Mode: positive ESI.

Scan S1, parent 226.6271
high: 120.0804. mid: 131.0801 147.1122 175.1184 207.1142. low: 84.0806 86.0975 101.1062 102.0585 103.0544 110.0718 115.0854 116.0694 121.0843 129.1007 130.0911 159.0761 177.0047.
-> No annotation. Retention 95 s.

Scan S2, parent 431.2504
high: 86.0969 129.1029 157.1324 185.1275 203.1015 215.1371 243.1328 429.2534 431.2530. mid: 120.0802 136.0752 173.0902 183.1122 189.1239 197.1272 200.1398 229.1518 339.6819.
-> Small ions: 129.1029 C6H13N2O+, 120.0802 C8H10N+, 86.0969 C5H12N+. Commonly read as 120.0802 (phenylalanine immonium), 86.0969 (leucine or isoleucine immonium), though other structures fit. Retention 133 s.

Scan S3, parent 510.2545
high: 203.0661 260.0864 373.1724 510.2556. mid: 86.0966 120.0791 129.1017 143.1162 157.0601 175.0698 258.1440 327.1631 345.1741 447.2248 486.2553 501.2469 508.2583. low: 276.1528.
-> Small ions: 157.0601 C6H9N2O3+, 86.0966 C5H12N+. Commonly read as 86.0966 (leucine or isoleucine immonium), though other structures fit. Retention 136 s.

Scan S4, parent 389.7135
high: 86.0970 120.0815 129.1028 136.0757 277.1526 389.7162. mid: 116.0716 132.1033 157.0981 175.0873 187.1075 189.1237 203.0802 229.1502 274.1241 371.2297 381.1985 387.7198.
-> Small ions: 129.1028 C6H13N2O+, 120.0815 C8H10N+, 86.0970 C5H12N+. Commonly read as 120.0815 (phenylalanine immonium), 86.0970 (leucine or isoleucine immonium), though other structures fit. Retention 130 s.

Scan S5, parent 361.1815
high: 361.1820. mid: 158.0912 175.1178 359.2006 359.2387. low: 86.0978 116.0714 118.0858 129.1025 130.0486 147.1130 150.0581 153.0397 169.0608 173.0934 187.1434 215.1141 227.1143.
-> Small ions: 129.1025 C6H13N2O+, 118.0858 C5H12NO2+, 116.0714 C5H10NO2+. Retention 23 s.

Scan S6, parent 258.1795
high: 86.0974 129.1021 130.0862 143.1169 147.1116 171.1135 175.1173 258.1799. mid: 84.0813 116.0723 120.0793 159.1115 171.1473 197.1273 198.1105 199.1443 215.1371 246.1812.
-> C12H24N3O3+; most likely C12H23N3O3 as [M+H]+. No structure assigned. Retention 108 s.
Peaks:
m/z 84.0813 C5H10N+
m/z 86.0974 C5H12N+
m/z 120.0793 C8H10N+
m/z 129.1021 C6H13N2O+
m/z 130.0862 C6H12NO2+
m/z 143.1169 C7H15N2O+
m/z 147.1116 C6H15N2O2+
m/z 159.1115 C7H15N2O2+ (C5H9NO lost)
m/z 171.1135 C8H15N2O2+ (C4H9NO lost)
m/z 197.1273 C10H17N2O2+ (C2H7NO lost)
m/z 198.1105 C10H16NO3+ (C2H8N2 lost)
m/z 199.1443 C10H19N2O2+ (C2H5NO lost)
m/z 215.1371 C10H19N2O3+ (C2H5N lost)
m/z 258.1799 C12H24N3O3+ (precursor)

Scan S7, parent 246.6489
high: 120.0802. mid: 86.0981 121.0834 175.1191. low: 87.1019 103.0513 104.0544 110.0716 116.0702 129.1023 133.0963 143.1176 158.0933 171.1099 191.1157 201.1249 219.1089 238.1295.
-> Unassigned. Retention 122 s.

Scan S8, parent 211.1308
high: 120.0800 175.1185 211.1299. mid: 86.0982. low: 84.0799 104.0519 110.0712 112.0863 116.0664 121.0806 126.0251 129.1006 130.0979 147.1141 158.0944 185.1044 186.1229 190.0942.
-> Not annotated. Retention 104 s.

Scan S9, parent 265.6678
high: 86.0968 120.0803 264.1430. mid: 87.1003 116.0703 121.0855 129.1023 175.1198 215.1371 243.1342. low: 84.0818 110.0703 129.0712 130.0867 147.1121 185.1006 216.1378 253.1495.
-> No annotation. Retention 130 s.

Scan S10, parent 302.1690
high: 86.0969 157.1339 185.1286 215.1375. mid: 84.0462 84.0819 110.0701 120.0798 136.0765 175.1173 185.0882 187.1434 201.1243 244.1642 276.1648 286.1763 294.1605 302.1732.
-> C13H24N3O5+; most likely C13H23N3O5 as [M+H]+. No structure assigned. Retention 100 s.
Peaks:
m/z 86.0969 C5H12N+
m/z 110.0701 C5H8N3+
m/z 120.0798 C8H10N+
m/z 136.0765 C8H10NO+
m/z 157.1339 C8H17N2O+
m/z 185.1286 C9H17N2O2+
m/z 187.1434 C9H19N2O2+
m/z 201.1243 C9H17N2O3+
m/z 215.1375 C10H19N2O3+ (C3H5NO2 lost)
m/z 244.1642 C11H22N3O3+ (C2H2O2 lost)
m/z 302.1732 C13H24N3O5+ (precursor)

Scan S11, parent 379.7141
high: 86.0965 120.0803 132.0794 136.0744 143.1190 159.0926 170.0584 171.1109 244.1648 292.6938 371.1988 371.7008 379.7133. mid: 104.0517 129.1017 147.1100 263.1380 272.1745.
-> Small ions: 120.0803 C8H10N+, 86.0965 C5H12N+. Commonly read as 120.0803 (phenylalanine immonium), 86.0965 (leucine or isoleucine immonium), though other structures fit. Retention 142 s.

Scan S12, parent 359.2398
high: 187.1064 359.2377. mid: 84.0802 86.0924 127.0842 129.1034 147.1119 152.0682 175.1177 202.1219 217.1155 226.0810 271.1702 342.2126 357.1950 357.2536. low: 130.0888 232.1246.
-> Candidate ion formulas, none certain: C15H31N6O4+ 0.43. Neutral losses: NH3 to 342.2126. Small ions: 147.1119 C6H15N2O2+, 84.0802 C5H10N+. Commonly read as 84.0802 (lysine or pipecolate immonium), though other structures fit. Retention 54 s.

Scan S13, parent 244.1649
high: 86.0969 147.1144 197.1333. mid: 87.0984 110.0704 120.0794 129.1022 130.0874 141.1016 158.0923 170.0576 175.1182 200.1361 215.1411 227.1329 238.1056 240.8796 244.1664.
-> C11H22N3O3+; most likely C11H21N3O3 as [M+H]+. No structure assigned. Retention 118 s.

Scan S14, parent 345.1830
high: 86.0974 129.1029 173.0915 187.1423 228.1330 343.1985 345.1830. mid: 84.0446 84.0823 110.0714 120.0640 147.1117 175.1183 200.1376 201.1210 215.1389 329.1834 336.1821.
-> Small ions: 147.1117 C6H15N2O2+, 129.1029 C6H13N2O+, 120.0640 C4H10NO3+, 84.0446 C4H6NO+. Commonly read as 84.0446 (glutamate or glutamine fragment), though other structures fit. Retention 100 s.

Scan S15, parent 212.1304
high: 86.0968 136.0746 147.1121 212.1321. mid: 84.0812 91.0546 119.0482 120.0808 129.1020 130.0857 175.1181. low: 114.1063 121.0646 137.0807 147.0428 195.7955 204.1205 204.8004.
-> Small ions: 91.0546 C7H7+, 86.0968 C5H12N+, 84.0812 C5H10N+. Commonly read as 86.0968 (leucine or isoleucine immonium), 84.0812 (lysine or pipecolate immonium), though other structures fit. Retention 95 s.

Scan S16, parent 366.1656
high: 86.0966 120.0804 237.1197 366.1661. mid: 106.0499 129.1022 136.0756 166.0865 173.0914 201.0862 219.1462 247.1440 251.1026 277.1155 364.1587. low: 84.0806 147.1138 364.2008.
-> Tentative composition C15H25N3NaO6+. Another ion of the same compound would help confirm this. Retention 128 s.
Peaks:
m/z 84.0806 C5H10N+
m/z 86.0966 C5H12N+
m/z 106.0499 C3H8NO3+
m/z 120.0804 C8H10N+
m/z 129.1022 C6H13N2O+
m/z 136.0756 C8H10NO+
m/z 166.0865 C9H12NO2+
m/z 173.0914 C7H13N2O3+
m/z 201.0862 C8H13N2O4+
m/z 219.1462 C11H20N2NaO+
m/z 237.1197 C10H18N2NaO3+
m/z 247.1440 C14H19N2O2+
m/z 251.1026 C12H15N2O4+
m/z 366.1661 C15H25N3NaO6+ (precursor)

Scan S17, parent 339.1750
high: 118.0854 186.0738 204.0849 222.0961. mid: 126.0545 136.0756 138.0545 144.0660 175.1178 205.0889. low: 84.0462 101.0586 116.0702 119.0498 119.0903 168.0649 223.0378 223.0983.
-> Candidate ion formulas, none certain: C13H27N2O8+ 0.35. Small ions: 118.0854 C5H12NO2+, 116.0702 C5H10NO2+. Retention 21 s.

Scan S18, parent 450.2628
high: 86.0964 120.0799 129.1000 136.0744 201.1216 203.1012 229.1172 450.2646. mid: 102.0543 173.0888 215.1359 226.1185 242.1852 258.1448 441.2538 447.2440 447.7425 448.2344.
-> Small ions: 120.0799 C8H10N+, 102.0543 C4H8NO2+, 86.0964 C5H12N+. Commonly read as 120.0799 (phenylalanine immonium), 86.0964 (leucine or isoleucine immonium), though other structures fit. Retention 141 s.

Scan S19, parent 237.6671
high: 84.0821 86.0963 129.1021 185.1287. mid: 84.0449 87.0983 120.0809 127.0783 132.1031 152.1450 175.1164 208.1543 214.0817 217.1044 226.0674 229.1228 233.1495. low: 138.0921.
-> No confident match or formula. Retention 144 s.

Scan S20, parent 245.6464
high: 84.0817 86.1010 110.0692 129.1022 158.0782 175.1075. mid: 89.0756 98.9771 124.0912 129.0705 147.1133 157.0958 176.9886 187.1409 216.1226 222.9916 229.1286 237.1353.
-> No annotation. Retention 56 s.

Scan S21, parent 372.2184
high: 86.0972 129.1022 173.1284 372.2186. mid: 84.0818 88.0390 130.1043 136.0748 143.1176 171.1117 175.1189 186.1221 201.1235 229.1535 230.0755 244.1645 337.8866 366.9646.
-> Small ions: 88.0390 C3H6NO2+, 86.0972 C5H12N+. Commonly read as 86.0972 (leucine or isoleucine immonium), though other structures fit. Retention 140 s.

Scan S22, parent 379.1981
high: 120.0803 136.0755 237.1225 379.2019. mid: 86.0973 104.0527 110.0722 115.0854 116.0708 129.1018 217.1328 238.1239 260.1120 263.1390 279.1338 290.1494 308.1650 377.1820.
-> Small ions: 120.0803 C8H10N+, 116.0708 C5H10NO2+, 115.0854 C5H11N2O+, 86.0973 C5H12N+. Commonly read as 120.0803 (phenylalanine immonium), 86.0973 (leucine or isoleucine immonium), though other structures fit. Retention 126 s.

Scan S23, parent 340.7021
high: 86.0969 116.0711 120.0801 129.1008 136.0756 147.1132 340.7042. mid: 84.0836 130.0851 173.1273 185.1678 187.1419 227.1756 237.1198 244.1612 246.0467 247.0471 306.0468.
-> Small ions: 120.0801 C8H10N+, 116.0711 C5H10NO2+, 86.0969 C5H12N+. Commonly read as 120.0801 (phenylalanine immonium), 86.0969 (leucine or isoleucine immonium), though other structures fit. Retention 144 s.

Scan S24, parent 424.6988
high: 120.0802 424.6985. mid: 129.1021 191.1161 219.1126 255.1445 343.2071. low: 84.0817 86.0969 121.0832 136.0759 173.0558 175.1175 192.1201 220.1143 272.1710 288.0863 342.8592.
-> Small ions: 136.0759 C8H10NO+, 120.0802 C8H10N+, 86.0969 C5H12N+. Commonly read as 120.0802 (phenylalanine immonium), though other structures fit. Retention 116 s.

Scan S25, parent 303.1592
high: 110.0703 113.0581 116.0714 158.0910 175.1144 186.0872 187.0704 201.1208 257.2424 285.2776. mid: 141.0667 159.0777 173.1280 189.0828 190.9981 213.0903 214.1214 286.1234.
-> Small ions: 116.0714 C5H10NO2+. Retention 58 s.

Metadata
Source: Mus musculus
Instrument: maXis
Strain: C57Bl/6
Method: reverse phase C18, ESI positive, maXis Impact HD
Extract: ethanol-water (9:1)
Material: feces
Treatment: high-fat diet
Health: NASH, obesity, HCC
Antibiotics: none
Time: 11 months
Genotype: wild type
Title: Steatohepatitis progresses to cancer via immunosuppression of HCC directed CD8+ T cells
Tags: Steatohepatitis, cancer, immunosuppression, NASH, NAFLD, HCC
